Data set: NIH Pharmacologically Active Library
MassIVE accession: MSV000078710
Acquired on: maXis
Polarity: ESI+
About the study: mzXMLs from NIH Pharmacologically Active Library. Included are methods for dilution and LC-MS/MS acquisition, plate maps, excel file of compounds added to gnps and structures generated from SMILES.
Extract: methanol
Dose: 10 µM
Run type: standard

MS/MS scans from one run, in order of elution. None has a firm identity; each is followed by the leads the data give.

MsmsSpectrum(id=1, selected_ion_mz=371.3166, rt_s=481, MZ=[369.3112,367.4013,357.2483,296.1651,273.9505,227.1037,210.1240,190.0677,147.0684,135.0693,129.0534,121.9950,111.0443,101.0600,60.0876], y=[11,17,7,13,10,8,16,7,12,13,61,4,72,100,14], assignment=["","","","","","","","","","","C6H9O3+","","C6H7O2+","C5H9O2+",""])
Tentative composition C22H43O4+. This scan alone may not settle the call. Confidence 0.76.

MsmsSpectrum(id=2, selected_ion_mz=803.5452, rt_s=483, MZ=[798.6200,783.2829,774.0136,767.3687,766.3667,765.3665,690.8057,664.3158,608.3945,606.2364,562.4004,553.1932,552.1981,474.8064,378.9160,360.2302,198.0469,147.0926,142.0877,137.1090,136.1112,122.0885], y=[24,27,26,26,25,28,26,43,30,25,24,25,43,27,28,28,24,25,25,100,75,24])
Tentative composition C48H76NaO8+. This scan alone may not settle the call. Some main peaks are unassigned, so the spectrum may be mixed.

MsmsSpectrum(id=3, selected_ion_mz=459.3040, rt_s=485, MZ=[403.2264,350.1967,349.1771,348.1794,347.1769,293.1207,292.1162,291.1131,237.0562,236.0548,235.0510,217.0378,208.7988,165.0932,159.0206,147.1147,145.1102,141.0105,134.0487,105.0703,95.0499,91.0558], y=[1,2,2,12,54,3,18,100,5,18,100,2,1,2,9,13,2,6,1,2,6,2], assignment=["","","","","C20H28O3P+ (C8H16 lost)","","","C16H20O3P+ (C12H24 lost)","","","","","","","","C11H15+","","","","","",""])
C28H44O3P+; most likely C28H43O3P as [M+H]+. No structure assigned. Likely class: Benzene and substituted derivatives. Confidence 0.89.
Candidates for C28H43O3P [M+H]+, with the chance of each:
- bis(2,4-ditert-butylphenyl) hydrogen phosphite, CC(C)(C)c1ccc(OP(O)Oc2ccc(C(C)(C)C)cc2C(C)(C)C)c(C(C)(C)C)c1 0.49
- bis(3,5-ditert-butylphenyl) hydrogen phosphite, CC(C)(C)c1cc(OP(O)Oc2cc(C(C)(C)C)cc(C(C)(C)C)c2)cc(C(C)(C)C)c1 0.03
- bis(3,4-ditert-butylphenyl) hydrogen phosphite, CC(C)(C)c1ccc(OP(O)Oc2ccc(C(C)(C)C)c(C(C)(C)C)c2)cc1C(C)(C)C 0.03
- none of these 0.45

MsmsSpectrum(id=4, selected_ion_mz=476.3296, rt_s=485, MZ=[473.3735,404.2481,403.2381,348.1788,347.1750,338.6569,320.3451,293.1143,292.1157,291.1131,237.0588,236.0540,235.0513,203.1488,185.7867,183.7846,159.0213,147.1166,141.0121,128.8824,106.9868,95.0468], y=[4,8,18,17,100,4,4,5,16,77,3,8,65,3,4,4,4,16,3,4,4,6], assignment=["","","C24H36O3P+ (C4H11N lost)","","C20H28O3P+ (C8H19N lost)","","","","","C16H20O3P+ (C12H27N lost)","","","","","","","","C11H15+","","","",""])
C28H47NO3P+; most likely C28H43O3P as [M+NH4]+. No structure assigned. Confidence 0.84.
Candidates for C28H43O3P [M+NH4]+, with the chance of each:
- bis(2,4-ditert-butylphenyl) hydrogen phosphite, CC(C)(C)c1ccc(OP(O)Oc2ccc(C(C)(C)C)cc2C(C)(C)C)c(C(C)(C)C)c1 0.41
- none of these 0.59

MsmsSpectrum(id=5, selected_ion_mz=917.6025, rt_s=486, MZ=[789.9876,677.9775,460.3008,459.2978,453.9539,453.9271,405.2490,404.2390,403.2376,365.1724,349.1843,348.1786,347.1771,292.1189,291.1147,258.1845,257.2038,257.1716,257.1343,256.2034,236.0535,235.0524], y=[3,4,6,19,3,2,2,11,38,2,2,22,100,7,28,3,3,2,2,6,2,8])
Tentative composition C56H87O6P2+. Confidence 0.60.
Candidates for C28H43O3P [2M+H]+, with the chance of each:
- bis(2,4-ditert-butylphenyl) hydrogen phosphite, CC(C)(C)c1ccc(OP(O)Oc2ccc(C(C)(C)C)cc2C(C)(C)C)c(C(C)(C)C)c1 0.30
- none of these 0.70

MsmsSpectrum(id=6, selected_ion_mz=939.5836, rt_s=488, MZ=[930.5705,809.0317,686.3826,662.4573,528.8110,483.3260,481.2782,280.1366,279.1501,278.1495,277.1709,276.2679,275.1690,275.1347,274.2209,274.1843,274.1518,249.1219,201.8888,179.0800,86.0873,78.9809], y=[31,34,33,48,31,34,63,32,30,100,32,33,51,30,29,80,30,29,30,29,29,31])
C56H86NaO6P2+; most likely C28H43O3P as [2M+Na]+. No structure assigned. Likely class: Benzene and substituted derivatives. Another ion of the same compound would help confirm this. Confidence 0.85.

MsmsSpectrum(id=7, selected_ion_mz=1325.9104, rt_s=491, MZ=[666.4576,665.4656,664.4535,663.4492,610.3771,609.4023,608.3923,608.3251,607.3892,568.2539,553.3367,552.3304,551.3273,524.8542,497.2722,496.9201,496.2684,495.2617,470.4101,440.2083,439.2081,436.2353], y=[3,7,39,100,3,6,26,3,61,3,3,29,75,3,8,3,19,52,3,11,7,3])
Tentative composition C84H127O8P2+. Another ion of the same compound would help confirm this. Some main peaks are unassigned, so the spectrum may be mixed.

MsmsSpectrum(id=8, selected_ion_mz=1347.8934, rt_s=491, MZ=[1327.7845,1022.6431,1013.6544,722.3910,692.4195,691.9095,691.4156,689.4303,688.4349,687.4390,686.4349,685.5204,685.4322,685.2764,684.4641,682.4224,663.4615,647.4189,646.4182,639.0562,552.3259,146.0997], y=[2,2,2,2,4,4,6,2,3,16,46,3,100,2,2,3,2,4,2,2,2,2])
The ion is C84H126NaO8P2+. Another ion of the same compound would help confirm this. Some main peaks are unassigned, so the spectrum may be mixed.

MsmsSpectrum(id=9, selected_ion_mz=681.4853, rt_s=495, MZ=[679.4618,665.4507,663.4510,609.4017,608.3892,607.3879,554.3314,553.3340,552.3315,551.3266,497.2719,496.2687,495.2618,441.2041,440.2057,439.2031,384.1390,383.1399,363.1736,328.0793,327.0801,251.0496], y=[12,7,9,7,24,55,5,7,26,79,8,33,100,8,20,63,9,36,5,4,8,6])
Tentative composition C42H67NO4P+. The selected precursor is its M+1 isotope peak. Confidence 0.80.

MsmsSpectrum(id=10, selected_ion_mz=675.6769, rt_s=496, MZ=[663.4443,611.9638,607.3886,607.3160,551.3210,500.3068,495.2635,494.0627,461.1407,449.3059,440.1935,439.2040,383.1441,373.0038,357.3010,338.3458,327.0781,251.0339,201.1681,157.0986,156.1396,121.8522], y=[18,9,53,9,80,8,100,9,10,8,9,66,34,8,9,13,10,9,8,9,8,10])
Tentative composition C44H87N2O2+. This scan alone may not settle the call. Some main peaks are unassigned, so the spectrum may be mixed.

MsmsSpectrum(id=11, selected_ion_mz=680.4819, rt_s=499, MZ=[664.4586,663.4492,609.3945,608.3886,607.3868,553.3301,552.3815,552.3301,551.3265,497.2763,496.2678,495.2625,441.1985,440.2051,439.2632,439.2013,384.1422,383.1388,364.1606,327.0789,251.0439,147.1110], y=[9,10,3,18,36,5,3,25,67,8,42,100,6,21,5,81,8,39,3,19,7,3], assignment=["","C42H64O4P+ (NH3 lost)","","","C38H56O4P+ (C4H11N lost)","","","","C34H48O4P+ (C8H19N lost)","C30H42O4P+ (C12H25N lost)","","C30H40O4P+ (C12H27N lost)","","","","C26H32O4P+","","C22H24O4P+","","","C12H12O4P+",""])
Tentatively Tris(2,4-di-tert-butylphenyl)phosphate, CC(C)(C)c1ccc(OP(=O)(Oc2ccc(C(C)(C)C)cc2C(C)(C)C)Oc2ccc(C(C)(C)C)cc2C(C)(C)C)c(C(C)(C)C)c1 (C42H63O4P, [M+NH4]+). This scan alone may not settle the call. Confidence 0.70.
Candidates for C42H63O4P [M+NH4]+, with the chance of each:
- Tris(2,4-di-tert-butylphenyl)phosphate, CC(C)(C)c1ccc(OP(=O)(Oc2ccc(C(C)(C)C)cc2C(C)(C)C)Oc2ccc(C(C)(C)C)cc2C(C)(C)C)c(C(C)(C)C)c1 0.70
- none of these 0.30

MsmsSpectrum(id=12, selected_ion_mz=344.2957, rt_s=507, MZ=[344.2939,339.3244,330.2706,329.2663,328.2633,328.1852,315.2465,314.2472,313.2271,312.2260,301.2374,286.2212,272.1999,258.1867,245.1768,244.1686,231.1577,230.1539,203.1265,202.1194,174.0908,82.0508], y=[100,2,4,25,59,2,2,8,2,2,2,2,2,4,3,5,3,9,2,3,2,2], assignment=["C23H38NO+ (precursor)","","","","C22H34NO+ (CH4 lost)","","","C21H32NO+ (C2H6 lost)","","","","","","C17H24NO+ (C6H14 lost)","","C16H22NO+ (C7H16 lost)","","C15H20NO+ (C8H18 lost)","","","",""])
Tentative composition C23H38NO+. This scan alone may not settle the call. Confidence 0.75.

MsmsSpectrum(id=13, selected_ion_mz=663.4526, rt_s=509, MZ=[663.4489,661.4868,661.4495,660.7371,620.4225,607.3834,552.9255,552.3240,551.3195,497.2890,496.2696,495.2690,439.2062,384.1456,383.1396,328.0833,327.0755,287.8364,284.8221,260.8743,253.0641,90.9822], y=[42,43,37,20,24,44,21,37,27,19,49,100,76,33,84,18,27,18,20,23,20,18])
The ion is C42H64O4P+.

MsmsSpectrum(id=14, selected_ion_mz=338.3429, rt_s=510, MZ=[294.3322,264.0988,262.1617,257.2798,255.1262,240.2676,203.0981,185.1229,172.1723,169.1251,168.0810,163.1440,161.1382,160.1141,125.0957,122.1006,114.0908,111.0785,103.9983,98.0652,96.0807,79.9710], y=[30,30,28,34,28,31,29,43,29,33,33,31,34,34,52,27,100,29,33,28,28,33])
The ion is C22H44NO+. This scan alone may not settle the call. Some main peaks are unassigned, so the spectrum may be mixed.

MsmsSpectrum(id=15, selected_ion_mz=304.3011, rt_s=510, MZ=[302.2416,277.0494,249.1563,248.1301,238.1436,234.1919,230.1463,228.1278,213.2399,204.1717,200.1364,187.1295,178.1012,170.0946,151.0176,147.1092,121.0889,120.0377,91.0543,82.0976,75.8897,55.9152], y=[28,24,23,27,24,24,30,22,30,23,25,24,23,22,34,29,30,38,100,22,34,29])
Tentative composition C21H38N+. This scan alone may not settle the call. Some main peaks are unassigned, so the spectrum may be mixed.
